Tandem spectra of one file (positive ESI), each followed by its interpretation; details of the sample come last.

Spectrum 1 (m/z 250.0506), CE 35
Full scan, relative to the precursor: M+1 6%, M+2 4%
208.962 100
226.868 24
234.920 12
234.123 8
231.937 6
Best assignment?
Reads as inorganic or metal-containing ion. (p = 0.65). Elutes at 12.7 min.

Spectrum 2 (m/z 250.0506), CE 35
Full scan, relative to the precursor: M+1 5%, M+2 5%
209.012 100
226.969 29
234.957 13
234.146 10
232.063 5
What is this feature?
Reads as inorganic or metal-containing ion. This scan alone may not settle the call. (p = 0.78). Elutes at 12.1 min.

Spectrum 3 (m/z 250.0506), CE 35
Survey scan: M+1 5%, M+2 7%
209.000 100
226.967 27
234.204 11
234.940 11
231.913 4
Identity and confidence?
Reads as inorganic or metal-containing ion. This scan alone may not settle the call. (p = 0.78). Elutes at 12.3 min.

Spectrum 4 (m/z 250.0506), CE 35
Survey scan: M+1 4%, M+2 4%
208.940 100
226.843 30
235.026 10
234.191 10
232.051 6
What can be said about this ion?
Reads as inorganic or metal-containing ion. (p = 0.80). Elutes at 12.3 min.

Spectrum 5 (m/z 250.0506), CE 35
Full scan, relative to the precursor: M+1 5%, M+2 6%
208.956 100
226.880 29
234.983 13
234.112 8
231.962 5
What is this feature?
Reads as inorganic or metal-containing ion. (p = 0.65). Elutes at 12.5 min.

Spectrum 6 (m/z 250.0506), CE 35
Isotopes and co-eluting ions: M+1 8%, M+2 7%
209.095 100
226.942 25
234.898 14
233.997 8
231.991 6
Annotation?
Reads as inorganic or metal-containing ion. This scan alone may not settle the call. (p = 0.78). Elutes at 12.2 min.

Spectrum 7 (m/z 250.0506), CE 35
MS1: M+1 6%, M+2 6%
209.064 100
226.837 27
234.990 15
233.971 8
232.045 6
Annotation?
Reads as inorganic or metal-containing ion. This scan alone may not settle the call. (p = 0.78). Elutes at 12.1 min.

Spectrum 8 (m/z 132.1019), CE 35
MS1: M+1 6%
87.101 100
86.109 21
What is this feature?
Ion formula probably C6H14NO2+. Some main peaks are unassigned, so the spectrum may be mixed. Elutes at 12.6 min.

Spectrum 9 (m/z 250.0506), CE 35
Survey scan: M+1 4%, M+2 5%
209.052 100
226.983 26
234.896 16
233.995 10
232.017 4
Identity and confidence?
Reads as inorganic or metal-containing ion. This scan alone may not settle the call. (p = 0.78). Elutes at 11.9 min.

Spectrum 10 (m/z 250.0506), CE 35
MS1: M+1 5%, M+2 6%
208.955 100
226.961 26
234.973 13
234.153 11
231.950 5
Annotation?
Reads as inorganic or metal-containing ion. This scan alone may not settle the call. (p = 0.78). Elutes at 12.1 min.

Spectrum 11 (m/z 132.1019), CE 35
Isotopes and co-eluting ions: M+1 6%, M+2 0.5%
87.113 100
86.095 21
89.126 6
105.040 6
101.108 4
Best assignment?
The ion is C6H14NO2+. Some main peaks are unassigned, so the spectrum may be mixed. Elutes at 12.7 min.

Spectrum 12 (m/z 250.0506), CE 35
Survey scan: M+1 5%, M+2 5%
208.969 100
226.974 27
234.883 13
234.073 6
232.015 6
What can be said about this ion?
Reads as inorganic or metal-containing ion. This scan alone may not settle the call. (p = 0.78). Elutes at 12.3 min.

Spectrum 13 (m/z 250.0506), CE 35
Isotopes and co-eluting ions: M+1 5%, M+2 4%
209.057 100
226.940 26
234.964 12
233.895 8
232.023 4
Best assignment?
Reads as inorganic or metal-containing ion. This scan alone may not settle the call. (p = 0.78). Elutes at 12.2 min.

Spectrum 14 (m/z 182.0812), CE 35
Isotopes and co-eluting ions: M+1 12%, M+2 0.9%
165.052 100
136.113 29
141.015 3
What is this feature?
The ion is C9H12NO3+. This scan alone may not settle the call. Elutes at 12.6 min.

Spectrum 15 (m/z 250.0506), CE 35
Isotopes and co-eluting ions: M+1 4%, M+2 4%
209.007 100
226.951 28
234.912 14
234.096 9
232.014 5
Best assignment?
Reads as inorganic or metal-containing ion. This scan alone may not settle the call. (p = 0.78). Elutes at 11.9 min.

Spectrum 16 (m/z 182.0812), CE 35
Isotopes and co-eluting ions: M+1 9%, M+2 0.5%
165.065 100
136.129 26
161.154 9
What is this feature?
The ion is C9H12NO3+. This scan alone may not settle the call. Some main peaks are unassigned, so the spectrum may be mixed. Elutes at 12.4 min.

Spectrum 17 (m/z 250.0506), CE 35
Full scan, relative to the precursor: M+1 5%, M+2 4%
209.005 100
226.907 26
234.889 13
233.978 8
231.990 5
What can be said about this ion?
Reads as inorganic or metal-containing ion. This scan alone may not settle the call. (p = 0.78). Elutes at 12.6 min.

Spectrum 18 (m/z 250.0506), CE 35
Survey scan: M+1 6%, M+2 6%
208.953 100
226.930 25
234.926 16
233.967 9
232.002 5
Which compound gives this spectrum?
Reads as inorganic or metal-containing ion. (p = 0.80). Elutes at 11.8 min.

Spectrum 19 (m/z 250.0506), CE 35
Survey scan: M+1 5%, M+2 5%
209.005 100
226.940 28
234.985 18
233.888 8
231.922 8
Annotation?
Reads as inorganic or metal-containing ion. This scan alone may not settle the call. (p = 0.78). Elutes at 12.0 min.

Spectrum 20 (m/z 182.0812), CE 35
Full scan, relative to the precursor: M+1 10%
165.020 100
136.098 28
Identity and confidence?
The ion is C9H12NO3+. This scan alone may not settle the call. Some main peaks are unassigned, so the spectrum may be mixed. Elutes at 12.6 min.

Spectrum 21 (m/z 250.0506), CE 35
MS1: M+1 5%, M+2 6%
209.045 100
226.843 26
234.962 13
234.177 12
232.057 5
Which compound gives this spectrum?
Reads as inorganic or metal-containing ion. This scan alone may not settle the call. (p = 0.78). Elutes at 11.8 min.

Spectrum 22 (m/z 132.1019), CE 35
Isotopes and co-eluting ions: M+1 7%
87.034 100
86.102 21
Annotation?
Ion formula probably C6H14NO2+. Some main peaks are unassigned, so the spectrum may be mixed. Elutes at 12.6 min.

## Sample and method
Listed for the study as a whole: Physcomitrium patens, blank sample
MS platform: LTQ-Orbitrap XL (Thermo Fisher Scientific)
This injection: treatment: 34S treatment; tissue: gametophore; organism: Physcomitrium patens; strain: Gransden
Study: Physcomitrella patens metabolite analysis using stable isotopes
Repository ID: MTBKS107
